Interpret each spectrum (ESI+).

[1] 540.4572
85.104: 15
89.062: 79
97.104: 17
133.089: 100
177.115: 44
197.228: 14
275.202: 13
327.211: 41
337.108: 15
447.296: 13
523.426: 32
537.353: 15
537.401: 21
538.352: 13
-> Best ion formula, uncertain: C32H62NO5+. A better scan would help confirm this. RT = 7.9 min

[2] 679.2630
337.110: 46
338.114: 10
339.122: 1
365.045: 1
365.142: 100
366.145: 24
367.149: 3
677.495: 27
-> Ranked ion formulas (unconfirmed): C33H43O15+ (85% of fragment height). RT = 8.0 min

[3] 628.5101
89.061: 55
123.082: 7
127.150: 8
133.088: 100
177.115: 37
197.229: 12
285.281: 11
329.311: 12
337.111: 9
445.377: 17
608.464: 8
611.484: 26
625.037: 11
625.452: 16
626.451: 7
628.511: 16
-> Losses from the precursor: NH3 to 611.484. Low-mass fragments fit 127.150 C9H19+, 89.061 C4H9O2+. Possible markers: 89.061 (polyethylene glycol unit). RT = 8.0 min

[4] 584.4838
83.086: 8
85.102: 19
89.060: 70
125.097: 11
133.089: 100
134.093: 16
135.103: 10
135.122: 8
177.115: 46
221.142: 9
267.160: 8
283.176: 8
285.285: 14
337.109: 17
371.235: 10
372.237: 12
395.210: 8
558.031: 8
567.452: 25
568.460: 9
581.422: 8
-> Low-mass fragments fit 89.060 C4H9O2+, 85.102 C6H13+, 83.086 C6H11+. Possible markers: 89.060 (polyethylene glycol unit). RT = 8.1 min

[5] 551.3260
89.061: 2
337.111: 3
421.192: 2 [C25H26FN2O3+]
449.256: 9
450.264: 5
451.271: 6
477.254: 8 [C29H34FN2O3+ (C4H10O lost)]
495.264: 4 [C29H36FN2O4+ (C4H8 lost)]
519.315: 4
548.412: 2
549.275: 3
549.312: 5
549.387: 6
551.326: 100 [C33H44FN2O4+ precursor]
-> C33H44FN2O4+; most likely C33H43FN2O4 as [M+H]+. No structure assigned. A better scan would help confirm this. RT = 8.4 min.
Structure candidates for C33H43FN2O4 [M+H]+, most likely first: 0.27 Cc1nc2c(cc(C3CCC(C)(C)CC3)n2C)c(-c2cc(F)c3c(c2C)CCCO3)c1C(OC(C)(C)C)C(=O)O; 0.73 none of these

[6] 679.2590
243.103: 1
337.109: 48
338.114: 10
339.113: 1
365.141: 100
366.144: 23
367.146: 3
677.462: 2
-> Ranked ion formulas (unconfirmed): C33H43O15+ (92% of fragment height); C31H44NaO15+ (95% of fragment height). If right, neutral C33H42O15, [M+H]+. RT = 8.5 min

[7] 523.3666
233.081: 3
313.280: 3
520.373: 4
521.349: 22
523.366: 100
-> Best ion formula, uncertain: C28H52NaO7+. A better scan would help confirm this. RT = 8.6 min

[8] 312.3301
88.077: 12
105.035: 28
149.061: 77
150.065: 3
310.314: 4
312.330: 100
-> Composition C20H42NO+; not identified further. A better scan would help confirm this. RT = 8.9 min

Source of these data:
Sample origin: Homo sapiens
MS platform: maXis
Preparation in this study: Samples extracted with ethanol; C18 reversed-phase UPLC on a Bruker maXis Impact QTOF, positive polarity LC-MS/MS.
Clinical group: healthy late preterm infant
Material: oral cavity swab
Method: C18 RP-UPLC maXis Impact positive mode
